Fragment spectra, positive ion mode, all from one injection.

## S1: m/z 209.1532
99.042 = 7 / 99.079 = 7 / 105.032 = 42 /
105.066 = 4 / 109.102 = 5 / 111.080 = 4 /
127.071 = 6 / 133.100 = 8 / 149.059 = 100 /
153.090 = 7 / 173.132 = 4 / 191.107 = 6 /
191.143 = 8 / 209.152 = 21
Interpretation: The ion is C13H21O2+. This scan alone may not settle the call. Much of the strong signal is not assigned to this ion. Eluted at 207 s.

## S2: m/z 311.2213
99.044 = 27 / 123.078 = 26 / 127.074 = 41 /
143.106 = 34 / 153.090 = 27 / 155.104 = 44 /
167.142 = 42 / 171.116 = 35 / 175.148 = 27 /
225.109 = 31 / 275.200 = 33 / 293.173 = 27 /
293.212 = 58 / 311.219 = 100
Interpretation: Ion formula probably C18H31O4+. Eluted at 207 s.

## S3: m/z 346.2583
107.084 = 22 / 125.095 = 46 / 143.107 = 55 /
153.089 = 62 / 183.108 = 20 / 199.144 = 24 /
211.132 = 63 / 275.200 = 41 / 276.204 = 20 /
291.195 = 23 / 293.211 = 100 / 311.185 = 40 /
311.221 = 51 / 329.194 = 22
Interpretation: Ion formula probably C18H36NO5+. This scan alone may not settle the call. Much of the strong signal is not assigned to this ion. Eluted at 209 s.

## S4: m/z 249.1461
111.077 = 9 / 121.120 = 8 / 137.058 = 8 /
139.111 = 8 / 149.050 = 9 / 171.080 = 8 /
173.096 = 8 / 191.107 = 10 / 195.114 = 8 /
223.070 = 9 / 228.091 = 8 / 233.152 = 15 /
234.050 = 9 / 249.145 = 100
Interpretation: Ion formula probably C13H22NaO3+. This scan alone may not settle the call. Eluted at 209 s.

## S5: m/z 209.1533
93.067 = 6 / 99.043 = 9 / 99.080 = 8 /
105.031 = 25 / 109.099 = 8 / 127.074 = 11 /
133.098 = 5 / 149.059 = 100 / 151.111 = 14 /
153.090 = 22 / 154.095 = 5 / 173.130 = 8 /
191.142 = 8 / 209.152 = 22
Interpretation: The ion is C13H21O2+. This scan alone may not settle the call. Much of the strong signal is not assigned to this ion. Eluted at 211 s.

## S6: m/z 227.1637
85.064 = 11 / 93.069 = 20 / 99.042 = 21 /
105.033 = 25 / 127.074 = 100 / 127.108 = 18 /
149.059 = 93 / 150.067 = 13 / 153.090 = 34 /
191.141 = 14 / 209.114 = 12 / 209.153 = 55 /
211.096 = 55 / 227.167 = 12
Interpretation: C13H23O3+; most likely C13H22O3 as [M+H]+. No structure assigned. Eluted at 212 s.
Annotated peaks: m/z 85.064 C5H9O+ | m/z 93.069 C7H9+ | m/z 105.033 C7H5O+ | m/z 127.074 C7H11O2+ | m/z 153.090 C9H13O2+ | m/z 191.141 C13H19O+ | m/z 209.153 C13H21O2+

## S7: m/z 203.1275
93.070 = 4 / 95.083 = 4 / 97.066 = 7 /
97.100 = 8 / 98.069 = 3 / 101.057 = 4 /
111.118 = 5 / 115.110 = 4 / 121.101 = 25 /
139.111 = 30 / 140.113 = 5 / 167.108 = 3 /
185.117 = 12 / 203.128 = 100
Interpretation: The ion is C10H19O4+. This scan alone may not settle the call. Eluted at 214 s.
Annotated peaks: m/z 93.070 C7H9+ | m/z 121.101 C9H13+ | m/z 139.111 C9H15O+ | m/z 185.117 C10H17O3+ | m/z 203.128 precursor
Candidates for C10H18O4 [M+H]+, with the chance of each: Sebacic acid, O=C(O)CCCCCCCCC(=O)O: 0.21 | something else: 0.79

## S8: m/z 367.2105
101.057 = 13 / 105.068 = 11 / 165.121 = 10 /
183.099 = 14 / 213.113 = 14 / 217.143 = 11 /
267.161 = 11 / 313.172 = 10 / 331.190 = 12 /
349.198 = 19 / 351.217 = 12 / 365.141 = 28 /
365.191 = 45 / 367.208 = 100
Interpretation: Ion formula probably C18H32NaO6+. This scan alone may not settle the call. Eluted at 215 s.

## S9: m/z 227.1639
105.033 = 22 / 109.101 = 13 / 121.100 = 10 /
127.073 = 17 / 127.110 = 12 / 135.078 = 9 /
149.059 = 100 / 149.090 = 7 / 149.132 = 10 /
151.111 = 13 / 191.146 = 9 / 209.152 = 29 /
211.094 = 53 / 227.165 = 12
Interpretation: Ion formula probably C13H23O3+. This scan alone may not settle the call. Much of the strong signal is not assigned to this ion. Eluted at 219 s.

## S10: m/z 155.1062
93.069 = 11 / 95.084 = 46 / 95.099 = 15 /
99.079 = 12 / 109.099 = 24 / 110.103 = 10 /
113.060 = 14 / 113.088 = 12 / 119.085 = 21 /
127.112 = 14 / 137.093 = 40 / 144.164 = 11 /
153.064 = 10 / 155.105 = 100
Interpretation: Ion formula probably C9H15O2+. Eluted at 220 s.

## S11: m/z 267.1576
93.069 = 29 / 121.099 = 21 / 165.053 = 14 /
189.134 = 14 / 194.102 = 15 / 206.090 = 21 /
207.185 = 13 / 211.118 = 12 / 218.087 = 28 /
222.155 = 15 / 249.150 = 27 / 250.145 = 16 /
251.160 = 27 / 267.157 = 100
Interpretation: The ion is C15H23O4+. This scan alone may not settle the call. Much of the strong signal is not assigned to this ion. Eluted at 222 s.

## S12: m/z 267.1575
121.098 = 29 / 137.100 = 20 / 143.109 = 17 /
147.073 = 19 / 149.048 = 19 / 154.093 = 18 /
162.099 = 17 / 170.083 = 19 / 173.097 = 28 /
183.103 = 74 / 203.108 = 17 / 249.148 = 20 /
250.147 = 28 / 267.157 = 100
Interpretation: Ion formula probably C15H23O4+. This scan alone may not settle the call. Much of the strong signal is not assigned to this ion. Eluted at 224 s.

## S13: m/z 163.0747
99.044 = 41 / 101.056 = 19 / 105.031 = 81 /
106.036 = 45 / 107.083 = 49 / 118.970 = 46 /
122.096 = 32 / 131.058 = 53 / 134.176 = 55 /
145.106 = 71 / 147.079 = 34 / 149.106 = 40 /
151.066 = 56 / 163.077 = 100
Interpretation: Small ions: 99.044 C5H7O2+. Eluted at 234 s.

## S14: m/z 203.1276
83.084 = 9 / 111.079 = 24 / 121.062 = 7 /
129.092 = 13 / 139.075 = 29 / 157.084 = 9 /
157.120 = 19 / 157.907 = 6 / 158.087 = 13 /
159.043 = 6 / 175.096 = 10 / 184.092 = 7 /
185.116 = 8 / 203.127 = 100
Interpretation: The ion is C10H19O4+. Eluted at 235 s.

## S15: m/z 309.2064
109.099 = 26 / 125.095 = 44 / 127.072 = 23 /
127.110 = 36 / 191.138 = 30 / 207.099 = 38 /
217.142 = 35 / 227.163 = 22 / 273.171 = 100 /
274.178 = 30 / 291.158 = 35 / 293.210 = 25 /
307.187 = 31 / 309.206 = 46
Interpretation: Ion formula probably C18H29O4+. This scan alone may not settle the call. Much of the strong signal is not assigned to this ion. Eluted at 243 s.

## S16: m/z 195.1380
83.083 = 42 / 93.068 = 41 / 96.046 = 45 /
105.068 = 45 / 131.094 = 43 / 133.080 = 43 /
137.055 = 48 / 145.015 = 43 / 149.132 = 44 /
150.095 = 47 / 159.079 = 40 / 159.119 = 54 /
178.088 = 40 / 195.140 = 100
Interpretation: Losses from the precursor: CH2O2 to 149.132. Small ions: 149.132 C11H17+. Eluted at 257 s.

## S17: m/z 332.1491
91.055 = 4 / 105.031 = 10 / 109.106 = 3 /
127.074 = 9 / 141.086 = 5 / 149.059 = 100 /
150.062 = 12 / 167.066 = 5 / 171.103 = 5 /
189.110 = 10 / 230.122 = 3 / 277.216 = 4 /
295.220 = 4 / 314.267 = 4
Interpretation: Ion formula probably C18H22NO5+. Eluted at 266 s.
Annotated peaks: m/z 127.074 C7H11O2+ | m/z 149.059 C9H9O2+

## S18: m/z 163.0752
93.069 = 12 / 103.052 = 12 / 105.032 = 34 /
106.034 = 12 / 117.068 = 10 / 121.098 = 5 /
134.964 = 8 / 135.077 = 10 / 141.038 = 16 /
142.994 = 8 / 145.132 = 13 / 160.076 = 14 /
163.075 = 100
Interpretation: C10H11O2+; most likely C10H10O2 as [M+H]+. No structure assigned. Eluted at 278 s.

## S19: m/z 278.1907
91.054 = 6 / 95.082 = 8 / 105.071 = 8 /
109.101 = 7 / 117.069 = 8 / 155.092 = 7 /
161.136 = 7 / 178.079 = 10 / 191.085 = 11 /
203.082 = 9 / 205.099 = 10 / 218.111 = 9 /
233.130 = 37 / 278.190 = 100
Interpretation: The ion is C20H24N+. Eluted at 281 s.

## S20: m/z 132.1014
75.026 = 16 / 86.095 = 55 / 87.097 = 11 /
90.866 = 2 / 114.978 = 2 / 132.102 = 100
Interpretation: Ion formula probably C6H14NO2+. Eluted at 285 s.

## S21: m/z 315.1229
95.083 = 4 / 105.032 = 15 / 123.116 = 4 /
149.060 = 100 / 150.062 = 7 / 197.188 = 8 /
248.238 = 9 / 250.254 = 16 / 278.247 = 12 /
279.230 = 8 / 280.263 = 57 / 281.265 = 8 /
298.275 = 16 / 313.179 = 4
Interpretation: C18H19O5+; most likely C18H18O5 as [M+H]+. No structure assigned. Much of the strong signal is not assigned to this ion. Eluted at 293 s.

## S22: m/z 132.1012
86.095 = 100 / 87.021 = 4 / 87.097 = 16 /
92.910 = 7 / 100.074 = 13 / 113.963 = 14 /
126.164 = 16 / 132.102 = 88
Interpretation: Ion formula probably C6H14NO2+. This scan alone may not settle the call. Eluted at 295 s.

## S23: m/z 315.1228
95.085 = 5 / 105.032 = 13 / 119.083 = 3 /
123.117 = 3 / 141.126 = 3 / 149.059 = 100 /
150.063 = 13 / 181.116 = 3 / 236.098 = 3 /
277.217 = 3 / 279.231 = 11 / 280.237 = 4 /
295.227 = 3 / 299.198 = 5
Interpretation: Tentatively Diethylene glycol dibenzoate, O=C(OCCOCCOC(=O)c1ccccc1)c1ccccc1 (C18H18O5, [M+H]+). This scan alone may not settle the call. Eluted at 313 s.
Annotated peaks: m/z 95.085 C7H11+ | m/z 105.032 C7H5O+ | m/z 149.059 C9H9O2+
Candidates for C18H18O5 [M+H]+, with the chance of each: Diethylene glycol dibenzoate, O=C(OCCOCCOC(=O)c1ccccc1)c1ccccc1: 0.50 | something else: 0.50

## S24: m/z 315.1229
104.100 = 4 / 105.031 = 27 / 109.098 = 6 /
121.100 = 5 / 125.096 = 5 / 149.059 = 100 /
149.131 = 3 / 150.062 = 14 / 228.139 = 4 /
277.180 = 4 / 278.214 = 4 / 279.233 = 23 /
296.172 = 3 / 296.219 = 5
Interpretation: Tentatively Diethylene glycol dibenzoate, O=C(OCCOCCOC(=O)c1ccccc1)c1ccccc1 (C18H18O5, [M+H]+). Eluted at 316 s.
Annotated peaks: m/z 121.100 C9H13+ | m/z 125.096 C8H13O+ | m/z 149.059 C9H9O2+
Candidates for C18H18O5 [M+H]+, with the chance of each: Diethylene glycol dibenzoate, O=C(OCCOCCOC(=O)c1ccccc1)c1ccccc1: 0.54 | something else: 0.46

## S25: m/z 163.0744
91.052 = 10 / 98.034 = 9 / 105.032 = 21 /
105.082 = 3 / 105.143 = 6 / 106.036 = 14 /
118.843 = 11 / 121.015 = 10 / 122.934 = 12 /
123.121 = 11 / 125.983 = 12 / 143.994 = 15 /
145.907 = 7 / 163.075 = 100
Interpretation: The ion is C10H11O2+. This scan alone may not settle the call. Eluted at 316 s.

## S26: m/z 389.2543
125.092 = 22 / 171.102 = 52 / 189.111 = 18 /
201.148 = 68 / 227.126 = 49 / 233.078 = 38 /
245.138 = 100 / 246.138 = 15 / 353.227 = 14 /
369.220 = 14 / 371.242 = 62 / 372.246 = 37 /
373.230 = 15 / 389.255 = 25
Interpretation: Ion formula probably C20H37O7+. Eluted at 333 s.

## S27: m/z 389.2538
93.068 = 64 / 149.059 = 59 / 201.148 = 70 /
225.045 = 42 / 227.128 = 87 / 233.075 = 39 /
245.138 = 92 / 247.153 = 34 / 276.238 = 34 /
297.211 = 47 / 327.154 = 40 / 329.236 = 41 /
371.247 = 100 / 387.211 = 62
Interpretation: Unknown. Eluted at 335 s.

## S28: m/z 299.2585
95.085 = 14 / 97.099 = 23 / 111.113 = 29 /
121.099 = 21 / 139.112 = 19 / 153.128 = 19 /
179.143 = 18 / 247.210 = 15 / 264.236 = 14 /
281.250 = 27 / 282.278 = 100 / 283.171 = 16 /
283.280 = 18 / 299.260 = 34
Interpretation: Ion formula probably C18H35O3+. Much of the strong signal is not assigned to this ion. Eluted at 335 s.

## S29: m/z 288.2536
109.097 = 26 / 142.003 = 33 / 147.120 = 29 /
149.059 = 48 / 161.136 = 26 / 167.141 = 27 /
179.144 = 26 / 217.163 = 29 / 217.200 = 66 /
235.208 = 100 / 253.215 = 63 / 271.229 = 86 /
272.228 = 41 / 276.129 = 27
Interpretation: Ion formula probably C16H34NO3+. Much of the strong signal is not assigned to this ion. Eluted at 336 s.

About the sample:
Sample origin: Homo sapiens
Acquired on: maXis
Preparation in this study: Swab samples analyzed by LC-MS on a C18 column in positive mode, maXis instrument.
Study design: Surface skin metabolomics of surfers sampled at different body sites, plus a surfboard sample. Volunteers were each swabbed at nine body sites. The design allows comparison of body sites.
Method: C18 column, positive mode, maXis
Material: skin swab, ear
Project: Surferbiome London
